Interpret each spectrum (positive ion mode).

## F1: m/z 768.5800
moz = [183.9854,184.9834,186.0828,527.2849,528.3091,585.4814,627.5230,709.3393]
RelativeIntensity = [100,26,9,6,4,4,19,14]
Tentative composition C44H81NO7P+. The selected precursor is its M+2 isotope peak. Retention 19.8 min.

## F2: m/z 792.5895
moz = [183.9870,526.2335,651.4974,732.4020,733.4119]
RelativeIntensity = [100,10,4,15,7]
Tentative composition C46H83NO7P+. A better scan would help confirm this. Retention 19.8 min.

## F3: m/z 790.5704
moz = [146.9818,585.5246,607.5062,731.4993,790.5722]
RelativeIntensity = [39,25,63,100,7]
label = ["C2H5NaO4P+","C39H69O3+","","C41H73NaO7P+ (loss of C3H9N)","C44H82NNaO7P+ precursor"]
C44H82NNaO7P+; most likely C44H82NO7P as [M+Na]+. No structure assigned. Confidence 0.77. Retention 19.9 min.

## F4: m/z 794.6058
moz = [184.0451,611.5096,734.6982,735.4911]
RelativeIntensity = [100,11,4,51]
Tentative composition C46H85NO7P+. A better scan would help confirm this. Retention 20.0 min.

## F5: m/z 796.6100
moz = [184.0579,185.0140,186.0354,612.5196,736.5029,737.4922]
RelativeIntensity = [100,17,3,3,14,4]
Tentative composition C46H85NO7P+. The selected precursor is its M+2 isotope peak. Retention 20.0 min.

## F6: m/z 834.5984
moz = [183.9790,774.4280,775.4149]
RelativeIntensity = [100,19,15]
C48H85NO8P+; most likely C48H84NO8P as [M+H]+. No structure assigned. A better scan would help confirm this. Confidence 0.74. Retention 20.1 min.

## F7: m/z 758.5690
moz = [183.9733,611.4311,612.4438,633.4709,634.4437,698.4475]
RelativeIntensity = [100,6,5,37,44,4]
Tentative composition C42H81NO8P+. A better scan would help confirm this. Much of the strong signal is not assigned to this ion. Retention 20.1 min.

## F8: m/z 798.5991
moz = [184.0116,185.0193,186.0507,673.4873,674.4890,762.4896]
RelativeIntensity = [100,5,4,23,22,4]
Tentative composition C45H85NO8P+. A better scan would help confirm this. Retention 20.1 min.

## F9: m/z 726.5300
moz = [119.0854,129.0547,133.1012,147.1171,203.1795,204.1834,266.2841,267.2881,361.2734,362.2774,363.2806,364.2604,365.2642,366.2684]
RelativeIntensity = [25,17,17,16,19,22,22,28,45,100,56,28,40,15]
Low-mass fragments fit 147.1171 C11H15+, 133.1012 C10H13+, 129.0547 C6H9O3+, 119.0854 C9H11+. No confident formula. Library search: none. Retention 20.1 min.

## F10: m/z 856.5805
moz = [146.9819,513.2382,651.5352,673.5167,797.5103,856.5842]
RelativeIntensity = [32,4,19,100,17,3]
label = ["C2H5NaO4P+","C27H39NaO6P+","C43H71O4+","","C45H75NaO8P+ (loss of C3H9N)","C48H84NNaO8P+ precursor"]
Tentatively the lipid PC 40:6 (C48H84NO8P, [M+Na]+). Confidence 0.61. Retention 20.2 min.

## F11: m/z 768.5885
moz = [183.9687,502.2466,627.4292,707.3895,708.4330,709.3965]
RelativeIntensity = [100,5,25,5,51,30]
Tentative composition C44H83NO7P+. Much of the strong signal is not assigned to this ion. Retention 20.2 min.

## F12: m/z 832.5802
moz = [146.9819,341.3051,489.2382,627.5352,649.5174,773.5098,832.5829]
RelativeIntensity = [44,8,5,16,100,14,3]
label = ["C2H5NaO4P+","C21H41O3+","C25H39NaO6P+","C41H71O4+","","C43H75NaO8P+ (loss of C3H9N)","C46H84NNaO8P+ precursor"]
Tentatively the lipid PC 38:4 (C46H84NO8P, [M+Na]+). Confidence 0.50. Retention 20.6 min.

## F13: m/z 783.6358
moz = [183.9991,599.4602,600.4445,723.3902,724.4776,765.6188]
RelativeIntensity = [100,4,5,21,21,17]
Tentative composition C45H88N2O6P+. A better scan would help confirm this. Retention 20.7 min.

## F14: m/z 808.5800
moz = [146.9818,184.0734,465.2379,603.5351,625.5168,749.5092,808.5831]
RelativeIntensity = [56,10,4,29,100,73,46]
label = ["C2H5NaO4P+","","","C39H71O4+","","C41H75NaO8P+ (loss of C3H9N)","C44H84NNaO8P+ precursor"]
Tentative composition C44H84NNaO8P+. Class: Glycerophospholipids. Confidence 0.64. Retention 21.0 min.

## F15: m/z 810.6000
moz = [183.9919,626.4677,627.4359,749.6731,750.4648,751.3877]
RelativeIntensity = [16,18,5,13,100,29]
Tentative composition C46H85NO8P+. Much of the strong signal is not assigned to this ion. Retention 21.0 min.

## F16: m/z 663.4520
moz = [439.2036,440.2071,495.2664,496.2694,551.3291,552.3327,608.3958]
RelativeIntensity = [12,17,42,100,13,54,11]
Likely Tris(2,4-di-tert-butylphenyl)phosphate, CC(C)(C)c1ccc(OP(=O)(Oc2ccc(C(C)(C)C)cc2C(C)(C)C)Oc2ccc(C(C)(C)C)cc2C(C)(C)C)c(C(C)(C)C)c1 (C42H63O4P, [M+H]+). Retention 21.0 min.

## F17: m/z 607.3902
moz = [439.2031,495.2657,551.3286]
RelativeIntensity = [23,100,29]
label = ["C26H32O4P+","C30H40O4P+","C34H48O4P+ (loss of C4H8)"]
C38H56O4P+; most likely C38H55O4P as [M+H]+. No structure assigned. Confidence 0.88. Retention 21.1 min.
Candidates for C38H55O4P [M+H]+, with the chance of each: CC(C)(C)c1ccc(OP(=O)(Oc2ccc(C(C)(C)C)cc2C(C)(C)C)Oc2ccc(C(C)(C)C)cc2C(C)(C)C)cc1 (in silico) (0.16); (2-tert-butylphenyl) bis(2,4-ditert-butylphenyl) phosphate, CC(C)(C)c1ccc(OP(=O)(Oc2ccccc2C(C)(C)C)Oc2ccc(C(C)(C)C)cc2C(C)(C)C)c(C(C)(C)C)c1 (0.04); other (0.80)

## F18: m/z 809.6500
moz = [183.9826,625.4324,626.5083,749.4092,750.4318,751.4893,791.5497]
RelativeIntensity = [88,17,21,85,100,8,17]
Tentative composition C47H90N2O6P+. A better scan would help confirm this. Much of the strong signal is not assigned to this ion. Retention 21.2 min.

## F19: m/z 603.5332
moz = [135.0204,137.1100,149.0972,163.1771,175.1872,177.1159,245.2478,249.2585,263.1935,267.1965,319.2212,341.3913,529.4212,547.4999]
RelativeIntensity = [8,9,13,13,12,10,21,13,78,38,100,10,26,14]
Tentative composition C39H71O4+. Much of the strong signal is not assigned to this ion. Retention 21.3 min.

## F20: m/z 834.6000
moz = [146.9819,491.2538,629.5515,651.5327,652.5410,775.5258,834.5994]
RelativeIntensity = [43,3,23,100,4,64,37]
label = ["C2H5NaO4P+","","C41H73O4+","","","C43H77NaO8P+ (loss of C3H9N)","C46H86NNaO8P+ precursor"]
Tentative composition C46H86NNaO8P+. Confidence 0.59. Retention 21.3 min.

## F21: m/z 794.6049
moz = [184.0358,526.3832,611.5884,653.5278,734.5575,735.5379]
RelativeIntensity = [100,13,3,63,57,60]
Tentative composition C46H85NO7P+. Retention 21.6 min.

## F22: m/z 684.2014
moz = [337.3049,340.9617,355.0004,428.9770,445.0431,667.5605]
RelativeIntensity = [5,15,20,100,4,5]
Reads as siloxane background ion. A better scan would help confirm this. Confidence 0.93. Retention 21.6 min.

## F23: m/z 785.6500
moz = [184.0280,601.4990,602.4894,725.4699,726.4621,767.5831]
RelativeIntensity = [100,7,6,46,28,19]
label = ["C8H9O3P+•","","C34H69NO5P+","","",""]
C45H90N2O6P+; most likely C45H89N2O6P as [M+H]+. No structure assigned. Confidence 0.70. Retention 21.9 min.

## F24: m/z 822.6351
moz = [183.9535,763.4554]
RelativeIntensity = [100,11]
Tentative composition C48H89NO7P+. A better scan would help confirm this. Much of the strong signal is not assigned to this ion. Retention 22.0 min.

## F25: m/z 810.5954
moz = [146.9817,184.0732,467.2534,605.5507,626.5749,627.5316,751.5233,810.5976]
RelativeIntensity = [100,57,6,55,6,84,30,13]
label = ["C2H5NaO4P+","","C23H41NaO6P+","C39H73O4+","","C39H72NaO4+","C41H77NaO8P+ (loss of C3H9N)","C44H86NNaO8P+ precursor"]
Tentative composition C44H86NNaO8P+. A better scan would help confirm this. Confidence 0.88. Retention 22.0 min.

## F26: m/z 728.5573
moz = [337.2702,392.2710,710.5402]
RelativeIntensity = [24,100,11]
Composition C41H79NO7P+; not identified further. A better scan would help confirm this. Confidence 0.94. Retention 22.1 min.

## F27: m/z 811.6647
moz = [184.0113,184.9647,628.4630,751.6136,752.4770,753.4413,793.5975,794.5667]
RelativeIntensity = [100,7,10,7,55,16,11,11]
Tentative composition C47H92N2O6P+. A better scan would help confirm this. Retention 22.1 min.

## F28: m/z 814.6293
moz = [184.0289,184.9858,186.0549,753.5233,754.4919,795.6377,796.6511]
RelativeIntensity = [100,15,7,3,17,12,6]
label = ["C8H9O3P+•","","C11H8NO2+","","","",""]
Tentative composition C46H89NO8P+. A better scan would help confirm this. Confidence 0.70. Retention 22.1 min.

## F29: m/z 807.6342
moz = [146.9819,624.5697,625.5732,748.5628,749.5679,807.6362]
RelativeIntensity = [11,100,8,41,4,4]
label = ["C2H5NaO4P+","","","C42H80NNaO6P+ (loss of C3H9N)","","C45H89N2NaO6P+ precursor"]
Tentatively the lipid SM 40:2;O2 (C45H89N2O6P, [M+Na]+). Confidence 0.51. Retention 22.2 min.

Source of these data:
Source: Homo sapiens
MS platform: LTQ Velos ETD
Preparation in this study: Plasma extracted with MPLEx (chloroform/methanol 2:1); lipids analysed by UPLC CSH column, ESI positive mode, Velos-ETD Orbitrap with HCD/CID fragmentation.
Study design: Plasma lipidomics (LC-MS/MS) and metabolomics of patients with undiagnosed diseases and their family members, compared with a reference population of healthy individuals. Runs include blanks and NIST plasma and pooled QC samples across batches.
Material: blood plasma
Method: LC-MS/MS lipidomics, positive mode
Clinical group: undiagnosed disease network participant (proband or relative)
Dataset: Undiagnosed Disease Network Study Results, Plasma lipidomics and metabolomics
